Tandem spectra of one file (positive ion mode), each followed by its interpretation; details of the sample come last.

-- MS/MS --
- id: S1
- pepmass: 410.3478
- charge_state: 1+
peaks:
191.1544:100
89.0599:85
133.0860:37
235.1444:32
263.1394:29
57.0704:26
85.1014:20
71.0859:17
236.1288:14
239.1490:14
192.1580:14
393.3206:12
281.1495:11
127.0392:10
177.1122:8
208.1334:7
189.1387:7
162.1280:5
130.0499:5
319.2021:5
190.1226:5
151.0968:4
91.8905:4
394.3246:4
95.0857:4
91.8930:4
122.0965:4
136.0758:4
C21H48NO6+; most likely C21H44O6 as [M+NH4]+. No structure assigned. A better scan would help confirm this. Confidence 0.92. Retention time: 5.5 min.
Chance of each structure for C21H44O6 [M+NH4]+: 2-[2-[2-[2-(2-undecoxyethoxy)ethoxy]ethoxy]ethoxy]ethanol, CCCCCCCCCCCOCCOCCOCCOCCOCCO 0.20 | CCCCCCCCCC(C)OCCOCCOCCOCCOCCO 0.12 | other 0.68
Assigned peaks: 393.3206: C21H45O6+ (loss of NH3) | 239.1490: C10H23O6+ | 162.1280: C11H16N+ | 151.0968: C6H15O4+ | 127.0392: C6H7O3+ | 85.1014: C6H13+ | 71.0859: C5H11+ | 57.0704: C4H9+

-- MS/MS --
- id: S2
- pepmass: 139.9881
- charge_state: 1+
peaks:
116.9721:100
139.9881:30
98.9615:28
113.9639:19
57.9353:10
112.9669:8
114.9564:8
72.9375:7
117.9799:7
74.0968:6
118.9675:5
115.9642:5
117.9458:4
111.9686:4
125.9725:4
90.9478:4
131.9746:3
Likely inorganic or metal-containing ion. Confidence 0.80. Retention time: 5.5 min.

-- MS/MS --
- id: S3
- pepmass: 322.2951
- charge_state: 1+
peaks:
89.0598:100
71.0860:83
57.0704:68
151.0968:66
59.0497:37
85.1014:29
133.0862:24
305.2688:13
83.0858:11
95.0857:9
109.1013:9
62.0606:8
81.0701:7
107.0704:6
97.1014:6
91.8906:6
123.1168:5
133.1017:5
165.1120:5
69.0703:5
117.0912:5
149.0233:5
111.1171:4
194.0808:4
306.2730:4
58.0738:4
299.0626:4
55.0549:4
[M+NH4]+ of C17H36O4; a weak lead is 2-[2-(2-undecoxyethoxy)ethoxy]ethanol, CCCCCCCCCCCOCCOCCOCCO or something close to it. Confidence 0.69. Retention time: 5.5 min.
Chance of each structure for C17H36O4 [M+NH4]+: 2-[2-(2-undecoxyethoxy)ethoxy]ethanol, CCCCCCCCCCCOCCOCCOCCO 0.69 | other 0.31
Assigned peaks: 305.2688: C17H37O4+ (loss of NH3) | 165.1120: C7H17O4+ | 151.0968: C6H15O4+ | 133.1017: C10H13+ | 123.1168: C9H15+ | 117.0912: C6H13O2+ | 111.1171: C8H15+ | 109.1013: C8H13+ | 107.0704: C4H11O3+ | 97.1014: C7H13+ | 95.0857: C7H11+ | 85.1014: C6H13+ | 83.0858: C6H11+ | 81.0701: C6H9+ | 71.0860: C5H11+ | 69.0703: C5H9+ | 59.0497: C3H7O+ | 57.0704: C4H9+

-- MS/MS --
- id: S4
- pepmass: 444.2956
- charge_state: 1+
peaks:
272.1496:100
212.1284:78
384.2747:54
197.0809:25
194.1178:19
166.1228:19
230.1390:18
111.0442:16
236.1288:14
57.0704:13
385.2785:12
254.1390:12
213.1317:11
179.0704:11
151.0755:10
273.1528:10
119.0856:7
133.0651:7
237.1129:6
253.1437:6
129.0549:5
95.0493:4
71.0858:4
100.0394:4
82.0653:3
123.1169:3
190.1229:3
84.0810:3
Ranked ion formulas (unconfirmed): C23H42NO7+ (score 0.69, explains 88%). If C23H42NO7+: fragment formulas: 384.2747 C21H38NO5+, 272.1496 C13H22NO5+, 254.1390 C13H20NO4+, 253.1437 C14H21O4+, 237.1129 C13H17O4+, 236.1288 C13H18NO3+, 230.1390 C11H20NO4+, 212.1284 C11H18NO3+, 197.0809 C10H13O4+, 194.1178 C11H16NO2+, 179.0704 C10H11O3+, 166.1228 C10H16NO+, 151.0755 C9H11O2+, 133.0651 C9H9O+, 129.0549 C6H9O3+, 119.0856 C9H11+, 111.0442 C6H7O2+, 95.0493 C6H7O+, 71.0858 C5H11+, 57.0704 C4H9+. Neutral losses: C2H4O2 to 384.2747. Retention time: 5.5 min.

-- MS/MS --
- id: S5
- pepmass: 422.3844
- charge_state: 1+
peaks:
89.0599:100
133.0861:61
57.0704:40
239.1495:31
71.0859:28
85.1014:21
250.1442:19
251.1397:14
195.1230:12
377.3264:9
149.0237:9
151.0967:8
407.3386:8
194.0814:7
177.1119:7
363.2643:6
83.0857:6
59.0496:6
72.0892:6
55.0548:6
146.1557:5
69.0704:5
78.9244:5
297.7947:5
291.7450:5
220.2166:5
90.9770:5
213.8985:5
[M+NH4]+ of C23H48O5; a weak lead is 2-[2-[2-(2-pentadecoxyethoxy)ethoxy]ethoxy]ethanol, CCCCCCCCCCCCCCCOCCOCCOCCOCCO or something close to it. Confidence 0.54. Retention time: 5.5 min.
Chance of each structure for C23H48O5 [M+NH4]+: 2-[2-[2-(2-pentadecoxyethoxy)ethoxy]ethoxy]ethanol, CCCCCCCCCCCCCCCOCCOCCOCCOCCO 0.54 | other 0.46
Assigned peaks: 377.3264: C21H45O5+ (loss of C2H7N) | 195.1230: C8H19O5+ | 151.0967: C6H15O4+ | 85.1014: C6H13+ | 83.0857: C6H11+ | 71.0859: C5H11+ | 69.0704: C5H9+ | 59.0496: C3H7O+ | 57.0704: C4H9+ | 55.0548: C4H7+

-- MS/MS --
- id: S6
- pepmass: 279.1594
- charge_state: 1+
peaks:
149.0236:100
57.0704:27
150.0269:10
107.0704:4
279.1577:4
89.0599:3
[M+H]+ of C16H22O4; a weak lead is Dibutyl phthalate, CCCCOC(=O)c1ccccc1C(=O)OCCCC or something close to it. Confidence 0.55. Retention time: 5.5 min.
Chance of each structure for C16H22O4 [M+H]+: Dibutyl phthalate, CCCCOC(=O)c1ccccc1C(=O)OCCCC 0.55 | Diisobutyl phthalate, CC(C)COC(=O)c1ccccc1C(=O)OCC(C)C 0.11 | other 0.34
Assigned peaks: 279.1577: C16H23O4+ precursor | 149.0236: C8H5O3+ | 107.0704: C4H11O3+ | 57.0704: C4H9+

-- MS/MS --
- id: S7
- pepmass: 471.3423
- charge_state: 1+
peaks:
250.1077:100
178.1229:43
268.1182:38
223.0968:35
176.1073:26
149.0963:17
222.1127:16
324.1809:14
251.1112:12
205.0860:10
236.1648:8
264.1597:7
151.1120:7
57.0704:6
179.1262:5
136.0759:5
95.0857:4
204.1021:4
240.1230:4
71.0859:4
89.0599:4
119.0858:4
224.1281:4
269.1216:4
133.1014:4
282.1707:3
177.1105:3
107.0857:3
Ion formula probably C25H47N2O6+. Confidence 0.50. Retention time: 5.5 min.
Assigned peaks: 250.1077: C13H16NO4+ | 240.1230: C12H18NO4+ | 236.1648: C14H22NO2+ | 223.0968: C12H15O4+ | 222.1127: C12H16NO3+ | 205.0860: C12H13O3+ | 204.1021: C12H14NO2+ | 178.1229: C11H16NO+ | 176.1073: C11H14NO+ | 151.1120: C10H15O+ | 149.0963: C10H13O+ | 136.0759: C8H10NO+ | 95.0857: C7H11+ | 71.0859: C5H11+ | 57.0704: C4H9+

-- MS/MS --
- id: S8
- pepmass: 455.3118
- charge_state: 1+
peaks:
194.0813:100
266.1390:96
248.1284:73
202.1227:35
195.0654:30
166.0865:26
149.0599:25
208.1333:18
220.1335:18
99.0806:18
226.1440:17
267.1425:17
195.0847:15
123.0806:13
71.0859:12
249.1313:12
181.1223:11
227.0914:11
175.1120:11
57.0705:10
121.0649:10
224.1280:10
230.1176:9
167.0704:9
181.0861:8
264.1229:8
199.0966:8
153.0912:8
Ranked ion formulas (unconfirmed): C24H43N2O6+ (score 0.67, explains 88%). If C24H43N2O6+: peaks explained: 266.1390 C14H20NO4+, 248.1284 C14H18NO3+, 230.1176 C14H16NO2+, 227.0914 C11H15O5+, 226.1440 C12H20NO3+, 224.1280 C12H18NO3+, 220.1335 C13H18NO2+, 208.1333 C12H18NO2+, 202.1227 C13H16NO+, 199.0966 C10H15O4+, 195.0654 C10H11O4+, 194.0813 C10H12NO3+, 181.1223 C11H17O2+, 181.0861 C10H13O3+, 175.1120 C12H15O+, 167.0704 C9H11O3+, 166.0865 C9H12NO2+, 153.0912 C9H13O2+, 149.0599 C9H9O2+, 123.0806 C8H11O+, 121.0649 C8H9O+, 99.0806 C6H11O+, 71.0859 C5H11+, 57.0705 C4H9+. Retention time: 5.5 min.

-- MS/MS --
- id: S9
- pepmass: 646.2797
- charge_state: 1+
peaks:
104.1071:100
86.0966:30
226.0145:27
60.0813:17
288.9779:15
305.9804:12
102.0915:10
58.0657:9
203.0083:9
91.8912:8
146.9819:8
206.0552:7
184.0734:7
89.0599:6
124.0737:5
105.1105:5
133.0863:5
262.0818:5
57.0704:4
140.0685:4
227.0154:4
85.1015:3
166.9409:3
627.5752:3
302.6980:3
By mass alone: 104.1071 C5H14NO+, 102.0915 C5H12NO+, 89.0599 C4H9O2+, 86.0966 C5H12N+, 60.0813 C3H10N+, 58.0657 C3H8N+. Possible markers: 104.1071 (choline). Retention time: 5.6 min.

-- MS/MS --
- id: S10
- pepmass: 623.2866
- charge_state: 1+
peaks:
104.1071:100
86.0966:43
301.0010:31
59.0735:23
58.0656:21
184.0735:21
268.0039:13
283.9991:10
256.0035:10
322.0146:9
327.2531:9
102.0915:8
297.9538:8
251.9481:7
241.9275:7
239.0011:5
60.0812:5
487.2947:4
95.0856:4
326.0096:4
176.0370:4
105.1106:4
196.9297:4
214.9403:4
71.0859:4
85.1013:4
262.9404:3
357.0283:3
By mass alone: 104.1071 C5H14NO+, 102.0915 C5H12NO+, 86.0966 C5H12N+, 58.0656 C3H8N+. Possible markers: 104.1071 (choline). Retention time: 5.6 min.

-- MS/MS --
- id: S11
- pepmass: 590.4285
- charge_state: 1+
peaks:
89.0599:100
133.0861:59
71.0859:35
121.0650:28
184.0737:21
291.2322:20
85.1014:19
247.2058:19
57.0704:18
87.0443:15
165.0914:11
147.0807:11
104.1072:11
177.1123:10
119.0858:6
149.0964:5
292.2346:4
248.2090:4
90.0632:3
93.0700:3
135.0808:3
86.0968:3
[M+NH4]+ of C31H56O9; a weak lead is CCCCCCCCCc1ccc(OCCOCCOCCOCCOCCOCCOCCOCCO)cc1 or something close to it. Class: Phenol ethers. Confidence 0.53. Retention time: 5.6 min.
Chance of each structure for C31H56O9 [M+NH4]+: CCCCCCCCCc1ccc(OCCOCCOCCOCCOCCOCCOCCOCCO)cc1 0.42 | CCCCCCC(C)(C)c1ccc(OCCOCCOCCOCCOCCOCCOCCOCCO)cc1 0.07 | CCC(C)CCC(CC)c1ccc(OCCOCCOCCOCCOCCOCCOCCOCCO)cc1 0.03 | other 0.48
Assigned peaks: 291.2322: C19H31O2+ | 247.2058: C17H27O+ | 184.0737: C9H12O4+• | 165.0914: C10H13O2+ | 149.0964: C10H13O+ | 147.0807: C10H11O+ | 121.0650: C8H9O+ | 119.0858: C9H11+ | 87.0443: C4H7O2+ | 85.1014: C6H13+ | 71.0859: C5H11+ | 57.0704: C4H9+

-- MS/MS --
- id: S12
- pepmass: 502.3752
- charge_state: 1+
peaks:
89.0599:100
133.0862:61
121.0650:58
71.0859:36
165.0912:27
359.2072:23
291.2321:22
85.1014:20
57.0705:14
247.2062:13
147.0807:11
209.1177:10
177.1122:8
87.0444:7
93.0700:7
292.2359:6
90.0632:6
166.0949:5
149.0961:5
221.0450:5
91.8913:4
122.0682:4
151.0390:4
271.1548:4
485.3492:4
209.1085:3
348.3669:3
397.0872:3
[M+NH4]+ of C27H48O7; a weak lead is CCCCCCCCCc1ccc(OCCOCCOCCOCCOCCOCCO)cc1 or something close to it. Confidence 0.51. Retention time: 5.6 min.
Chance of each structure for C27H48O7 [M+NH4]+: CCCCCCC(C)(C)c1ccc(OCCOCCOCCOCCOCCOCCO)cc1 0.21 | CCCCCCCCCc1ccc(OCCOCCOCCOCCOCCOCCO)cc1 0.14 | other 0.65
Assigned peaks: 359.2072: C18H31O7+ | 247.2062: C17H27O+ | 209.1177: C12H17O3+ | 165.0912: C10H13O2+ | 149.0961: C10H13O+ | 147.0807: C10H11O+ | 121.0650: C8H9O+ | 93.0700: C7H9+ | 87.0444: C4H7O2+ | 85.1014: C6H13+ | 71.0859: C5H11+ | 57.0705: C4H9+

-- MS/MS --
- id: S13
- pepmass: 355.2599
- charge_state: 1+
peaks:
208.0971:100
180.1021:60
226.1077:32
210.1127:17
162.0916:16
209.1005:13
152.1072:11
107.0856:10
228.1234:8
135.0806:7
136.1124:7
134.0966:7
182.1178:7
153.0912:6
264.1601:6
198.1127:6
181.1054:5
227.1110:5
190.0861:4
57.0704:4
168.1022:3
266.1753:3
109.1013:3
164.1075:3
C19H35N2O4+; most likely C19H31NO4 as [M+NH4]+. No structure assigned. Confidence 0.78. Retention time: 5.6 min.
Assigned peaks: 228.1234: C11H18NO4+ | 226.1077: C11H16NO4+ | 210.1127: C11H16NO3+ | 198.1127: C10H16NO3+ | 182.1178: C10H16NO2+ | 180.1021: C10H14NO2+ | 162.0916: C10H12NO+ | 153.0912: C9H13O2+ | 152.1072: C9H14NO+ | 136.1124: C9H14N+ | 135.0806: C9H11O+ | 134.0966: C9H12N+ | 107.0856: C8H11+

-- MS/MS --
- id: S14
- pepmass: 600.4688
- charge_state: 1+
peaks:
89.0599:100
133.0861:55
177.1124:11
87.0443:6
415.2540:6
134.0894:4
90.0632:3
[M+NH4]+ of C30H62O10; probably Polidocanol, CCCCCCCCCCCCOCCOCCOCCOCCOCCOCCOCCOCCOCCO or a near isomer. Confidence 0.85. Retention time: 5.6 min.
Chance of each structure for C30H62O10 [M+NH4]+: Polidocanol, CCCCCCCCCCCCOCCOCCOCCOCCOCCOCCOCCOCCOCCO 0.85 | other 0.15
Assigned peaks: 415.2540: C18H39O10+ | 177.1124: C8H17O4+ | 133.0861: C6H13O3+ | 89.0599: C4H9O2+ | 87.0443: C4H7O2+

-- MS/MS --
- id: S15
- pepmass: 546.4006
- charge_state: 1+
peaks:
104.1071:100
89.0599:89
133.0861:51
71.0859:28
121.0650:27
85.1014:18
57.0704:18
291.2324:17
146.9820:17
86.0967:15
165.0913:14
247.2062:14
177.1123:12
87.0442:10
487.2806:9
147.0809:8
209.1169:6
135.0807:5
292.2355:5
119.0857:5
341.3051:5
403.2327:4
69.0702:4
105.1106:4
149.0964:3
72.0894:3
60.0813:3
Ion formula probably C29H56NO8+. Confidence 0.76. Retention time: 5.6 min.
Assigned peaks: 403.2327: C20H35O8+ | 341.3051: C21H41O3+ | 291.2324: C19H31O2+ | 247.2062: C17H27O+ | 209.1169: C12H17O3+ | 165.0913: C10H13O2+ | 147.0809: C10H11O+ | 135.0807: C9H11O+ | 121.0650: C8H9O+ | 119.0857: C9H11+ | 87.0442: C4H7O2+ | 85.1014: C6H13+ | 71.0859: C5H11+ | 69.0702: C5H9+ | 57.0704: C4H9+

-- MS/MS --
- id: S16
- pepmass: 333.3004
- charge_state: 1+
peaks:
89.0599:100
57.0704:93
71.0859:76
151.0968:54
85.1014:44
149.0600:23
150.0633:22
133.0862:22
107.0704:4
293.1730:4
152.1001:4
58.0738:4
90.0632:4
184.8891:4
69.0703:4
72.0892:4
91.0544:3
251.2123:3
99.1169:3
[M+H]+ of C19H40O4; a weak lead is 2-[2-(2-tridecoxyethoxy)ethoxy]ethanol, CCCCCCCCCCCCCOCCOCCOCCO or something close to it. Confidence 0.64. Retention time: 5.6 min.
Chance of each structure for C19H40O4 [M+H]+: 2-[2-(2-tridecoxyethoxy)ethoxy]ethanol, CCCCCCCCCCCCCOCCOCCOCCO 0.64 | 2-[2-[2-(11-methyldodecoxy)ethoxy]ethoxy]ethanol, CC(C)CCCCCCCCCCOCCOCCOCCO 0.04 | other 0.32
Assigned peaks: 151.0968: C6H15O4+ | 107.0704: C4H11O3+ | 85.1014: C6H13+ | 71.0859: C5H11+ | 57.0704: C4H9+

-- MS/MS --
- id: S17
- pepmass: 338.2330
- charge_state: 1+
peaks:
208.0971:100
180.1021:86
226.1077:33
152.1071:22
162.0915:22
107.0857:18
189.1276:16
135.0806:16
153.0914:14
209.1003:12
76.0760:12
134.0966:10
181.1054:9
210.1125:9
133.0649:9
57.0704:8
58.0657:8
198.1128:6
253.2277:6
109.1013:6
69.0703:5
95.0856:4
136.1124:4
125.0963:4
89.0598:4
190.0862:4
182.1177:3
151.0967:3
C19H32NO4+; most likely C19H31NO4 as [M+H]+. No structure assigned. Confidence 0.88. Retention time: 5.6 min.
Assigned peaks: 226.1077: C11H16NO4+ | 210.1125: C11H16NO3+ | 208.0971: C11H14NO3+ | 198.1128: C10H16NO3+ | 189.1276: C13H17O+ | 180.1021: C10H14NO2+ | 162.0915: C10H12NO+ | 153.0914: C9H13O2+ | 152.1071: C9H14NO+ | 136.1124: C9H14N+ | 135.0806: C9H11O+ | 134.0966: C9H12N+ | 133.0649: C9H9O+ | 125.0963: C8H13O+ | 109.1013: C8H13+ | 107.0857: C8H11+ | 95.0856: C7H11+ | 76.0760: C3H10NO+ | 69.0703: C5H9+ | 58.0657: C3H8N+ | 57.0704: C4H9+

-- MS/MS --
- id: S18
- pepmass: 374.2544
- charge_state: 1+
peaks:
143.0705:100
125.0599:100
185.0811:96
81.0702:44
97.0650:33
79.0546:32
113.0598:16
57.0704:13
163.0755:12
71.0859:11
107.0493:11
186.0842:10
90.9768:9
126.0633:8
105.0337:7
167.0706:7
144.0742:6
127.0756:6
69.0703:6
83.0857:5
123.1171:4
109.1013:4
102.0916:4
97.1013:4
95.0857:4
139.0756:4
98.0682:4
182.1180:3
C19H36NO6+; most likely C19H32O6 as [M+NH4]+. No structure assigned. Confidence 0.86. Retention time: 5.6 min.
Assigned peaks: 185.0811: C9H13O4+ | 167.0706: C9H11O3+ | 163.0755: C10H11O2+ | 143.0705: C7H11O3+ | 127.0756: C7H11O2+ | 125.0599: C7H9O2+ | 123.1171: C9H15+ | 113.0598: C6H9O2+ | 109.1013: C8H13+ | 107.0493: C7H7O+ | 105.0337: C7H5O+ | 97.1013: C7H13+ | 97.0650: C6H9O+ | 95.0857: C7H11+ | 83.0857: C6H11+ | 81.0702: C6H9+ | 79.0546: C6H7+ | 71.0859: C5H11+ | 69.0703: C5H9+ | 57.0704: C4H9+

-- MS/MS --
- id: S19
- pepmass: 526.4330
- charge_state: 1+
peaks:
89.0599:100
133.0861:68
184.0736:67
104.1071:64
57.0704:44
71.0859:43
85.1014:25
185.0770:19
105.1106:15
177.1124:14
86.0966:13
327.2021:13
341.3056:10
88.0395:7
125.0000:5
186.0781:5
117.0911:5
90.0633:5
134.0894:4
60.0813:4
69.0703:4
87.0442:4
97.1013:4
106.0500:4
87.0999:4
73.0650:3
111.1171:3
By mass alone: 133.0861 C6H13O3+, 104.1071 C5H14NO+, 89.0599 C4H9O2+, 88.0395 C3H6NO2+, 86.0966 C5H12N+, 85.1014 C6H13+, 71.0859 C5H11+, 57.0704 C4H9+. Possible markers: 133.0861 (polyethylene glycol unit), 104.1071 (choline), 89.0599 (polyethylene glycol unit). Retention time: 5.7 min.

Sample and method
Organism or sample type: Mus musculus
Instrument: Q Exactive
Study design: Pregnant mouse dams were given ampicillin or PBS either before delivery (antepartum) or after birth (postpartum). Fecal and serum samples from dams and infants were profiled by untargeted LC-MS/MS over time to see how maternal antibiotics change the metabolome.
Method: C18 positive mode DDA Q Exactive
Title: Maternal Infant Mouse Antibiotics
MassIVE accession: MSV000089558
